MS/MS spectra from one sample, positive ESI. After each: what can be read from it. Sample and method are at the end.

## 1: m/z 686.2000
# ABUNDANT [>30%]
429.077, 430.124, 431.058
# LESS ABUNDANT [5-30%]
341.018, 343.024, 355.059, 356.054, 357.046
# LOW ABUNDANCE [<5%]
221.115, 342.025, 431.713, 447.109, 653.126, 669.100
Reads as siloxane background ion. This scan alone may not settle the call. RT = 1306 s

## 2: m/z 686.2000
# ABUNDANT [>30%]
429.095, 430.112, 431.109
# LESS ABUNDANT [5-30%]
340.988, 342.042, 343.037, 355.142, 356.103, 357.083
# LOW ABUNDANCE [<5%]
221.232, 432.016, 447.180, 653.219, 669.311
Reads as siloxane background ion. This scan alone may not settle the call. RT = 1315 s

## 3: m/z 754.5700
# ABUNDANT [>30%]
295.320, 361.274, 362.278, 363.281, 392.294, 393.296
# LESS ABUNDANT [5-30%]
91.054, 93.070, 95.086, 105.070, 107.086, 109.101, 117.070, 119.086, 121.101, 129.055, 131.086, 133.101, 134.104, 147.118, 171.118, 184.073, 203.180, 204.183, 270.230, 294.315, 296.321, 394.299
Best ion formula, uncertain: C43H81NO7P+. This scan alone may not settle the call. RT = 1319 s.
Peaks: 361.274 = C23H37O3+; 294.315 = C20H40N+; 203.180 = C15H23+; 184.073 = C5H15NO4P+; 171.118 = C13H15+; 133.101 = C10H13+; 131.086 = C10H11+; 129.055 = C6H9O3+; 121.101 = C9H13+; 119.086 = C9H11+; 117.070 = C9H9+; 109.101 = C8H13+; 107.086 = C8H11+; 105.070 = C8H9+; 95.086 = C7H11+; 93.070 = C7H9+; 91.054 = C7H7+

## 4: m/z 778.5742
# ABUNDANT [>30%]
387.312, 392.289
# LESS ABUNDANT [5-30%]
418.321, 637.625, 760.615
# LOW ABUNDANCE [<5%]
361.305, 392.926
Best ion formula, uncertain: C45H81NO7P+. This scan alone may not settle the call. RT = 1323 s

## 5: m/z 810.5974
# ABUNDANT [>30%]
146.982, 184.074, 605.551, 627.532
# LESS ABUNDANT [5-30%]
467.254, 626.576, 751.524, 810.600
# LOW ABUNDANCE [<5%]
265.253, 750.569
Ion formula C44H86NNaO8P+; adduct and structure open. This scan alone may not settle the call. RT = 1325 s.
Peaks: 810.600 = precursor; 751.524 = C41H77NaO8P+ loss of C3H9N; 627.532 = C39H72NaO4+; 467.254 = C23H41NaO6P+; 146.982 = C2H5NaO4P+

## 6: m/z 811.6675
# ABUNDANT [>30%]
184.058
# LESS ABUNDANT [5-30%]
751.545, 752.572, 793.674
Best ion formula, uncertain: C47H92N2O6P+. This scan alone may not settle the call. Some main peaks are unassigned, so the spectrum may be mixed. RT = 1335 s

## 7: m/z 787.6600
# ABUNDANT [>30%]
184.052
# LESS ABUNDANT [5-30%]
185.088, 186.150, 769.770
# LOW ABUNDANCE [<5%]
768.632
A weak lead: SM 40:2;O2, C45H89N2O6P, [M+H]+. The selected precursor is its M+2 isotope peak. RT = 1339 s

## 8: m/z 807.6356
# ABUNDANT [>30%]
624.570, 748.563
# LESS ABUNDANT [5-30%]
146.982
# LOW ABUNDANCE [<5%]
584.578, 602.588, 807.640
A weak lead: SM 40:2;O2, C45H89N2O6P, [M+Na]+. RT = 1350 s.
Peaks: 807.640 = precursor; 748.563 = C42H80NNaO6P+ loss of C3H9N; 146.982 = C2H5NaO4P+

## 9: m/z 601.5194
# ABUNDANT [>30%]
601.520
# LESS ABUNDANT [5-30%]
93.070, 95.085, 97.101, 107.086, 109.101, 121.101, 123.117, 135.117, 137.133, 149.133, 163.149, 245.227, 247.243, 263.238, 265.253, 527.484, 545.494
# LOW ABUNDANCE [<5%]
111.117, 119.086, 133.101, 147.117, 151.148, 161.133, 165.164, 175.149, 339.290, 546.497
Best ion formula, uncertain: C39H69O4+. RT = 1353 s.
Peaks: 601.520 = precursor; 545.494 = C36H65O3+ loss of C3H4O; 527.484 = C36H63O2+ loss of C3H6O2; 339.290 = C21H39O3+; 265.253 = C18H33O+; 263.238 = C18H31O+; 247.243 = C18H31+; 245.227 = C18H29+; 175.149 = C13H19+; 165.164 = C12H21+; 163.149 = C12H19+; 161.133 = C12H17+; 151.148 = C11H19+; 149.133 = C11H17+; 147.117 = C11H15+; 137.133 = C10H17+; 135.117 = C10H15+; 133.101 = C10H13+; 123.117 = C9H15+; 121.101 = C9H13+; 119.086 = C9H11+; 111.117 = C8H15+; 109.101 = C8H13+; 107.086 = C8H11+; 97.101 = C7H13+; 95.085 = C7H11+; 93.070 = C7H9+

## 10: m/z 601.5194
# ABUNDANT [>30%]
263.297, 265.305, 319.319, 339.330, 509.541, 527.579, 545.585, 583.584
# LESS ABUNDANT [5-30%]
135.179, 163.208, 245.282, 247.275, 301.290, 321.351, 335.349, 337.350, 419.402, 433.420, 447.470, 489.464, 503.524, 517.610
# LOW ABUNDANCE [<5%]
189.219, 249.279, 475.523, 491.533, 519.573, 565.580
Best ion formula, uncertain: C39H69O4+. This scan alone may not settle the call. RT = 1353 s

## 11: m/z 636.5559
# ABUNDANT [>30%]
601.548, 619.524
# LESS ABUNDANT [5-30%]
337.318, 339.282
Ion formula C39H74NO5+; adduct and structure open. This scan alone may not settle the call. RT = 1362 s

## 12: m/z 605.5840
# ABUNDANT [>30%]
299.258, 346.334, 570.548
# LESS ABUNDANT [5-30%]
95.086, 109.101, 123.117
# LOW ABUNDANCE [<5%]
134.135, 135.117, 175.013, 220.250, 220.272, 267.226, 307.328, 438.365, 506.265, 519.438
Reads as inorganic or metal-containing ion. This scan alone may not settle the call. RT = 1366 s

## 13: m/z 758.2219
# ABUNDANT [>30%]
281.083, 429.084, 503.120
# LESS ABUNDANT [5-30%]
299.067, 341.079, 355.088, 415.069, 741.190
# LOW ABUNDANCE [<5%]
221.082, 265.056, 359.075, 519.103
Reads as siloxane background ion. This scan alone may not settle the call. RT = 1368 s

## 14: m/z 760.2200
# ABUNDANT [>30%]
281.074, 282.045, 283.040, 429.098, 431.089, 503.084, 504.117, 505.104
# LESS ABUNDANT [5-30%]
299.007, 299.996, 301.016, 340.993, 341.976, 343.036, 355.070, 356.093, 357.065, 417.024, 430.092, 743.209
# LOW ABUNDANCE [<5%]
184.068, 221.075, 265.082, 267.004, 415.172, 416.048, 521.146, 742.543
Reads as siloxane background ion. This scan alone may not settle the call. RT = 1368 s

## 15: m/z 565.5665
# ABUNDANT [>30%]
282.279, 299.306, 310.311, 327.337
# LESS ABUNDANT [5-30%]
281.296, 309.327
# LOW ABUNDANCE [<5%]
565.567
Likely N-[2-(hexadecanoylamino)ethyl]octadecanamide, CCCCCCCCCCCCCCCCCC(=O)NCCNC(=O)CCCCCCCCCCCCCCC or a close isomer (C36H72N2O2, [M+H]+). RT = 1377 s.
Peaks: 565.567 = precursor; 327.337 = C20H43N2O+; 310.311 = C20H40NO+; 309.327 = C20H41N2+; 299.306 = C18H39N2O+; 282.279 = C18H36NO+; 281.296 = C18H37N2+
Structure candidates for C36H72N2O2 [M+H]+, most likely first: N-[2-(hexadecanoylamino)ethyl]octadecanamide, CCCCCCCCCCCCCCCCCC(=O)NCCNC(=O)CCCCCCCCCCCCCCC: 73%; none of these: 27%

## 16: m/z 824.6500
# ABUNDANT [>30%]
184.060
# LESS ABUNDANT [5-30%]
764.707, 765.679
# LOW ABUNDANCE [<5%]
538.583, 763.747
A weak lead: PC O-40:4, C48H90NO7P, [M+H]+. This scan alone may not settle the call. RT = 1381 s.
Peaks: 184.060 = C8H10NO4+

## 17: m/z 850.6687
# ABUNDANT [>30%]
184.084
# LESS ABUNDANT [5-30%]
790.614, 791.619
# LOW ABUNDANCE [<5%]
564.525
Best ion formula, uncertain: C50H93NO7P+. This scan alone may not settle the call. RT = 1388 s

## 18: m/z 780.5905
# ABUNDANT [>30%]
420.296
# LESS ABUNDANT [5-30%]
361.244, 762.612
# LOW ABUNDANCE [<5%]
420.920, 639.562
Best ion formula, uncertain: C45H83NO7P+. This scan alone may not settle the call. RT = 1390 s

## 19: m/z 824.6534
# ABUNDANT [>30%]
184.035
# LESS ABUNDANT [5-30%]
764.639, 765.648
Best ion formula, uncertain: C48H91NO7P+. This scan alone may not settle the call. RT = 1390 s

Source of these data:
Acquired on: LTQ Velos ETD
Sample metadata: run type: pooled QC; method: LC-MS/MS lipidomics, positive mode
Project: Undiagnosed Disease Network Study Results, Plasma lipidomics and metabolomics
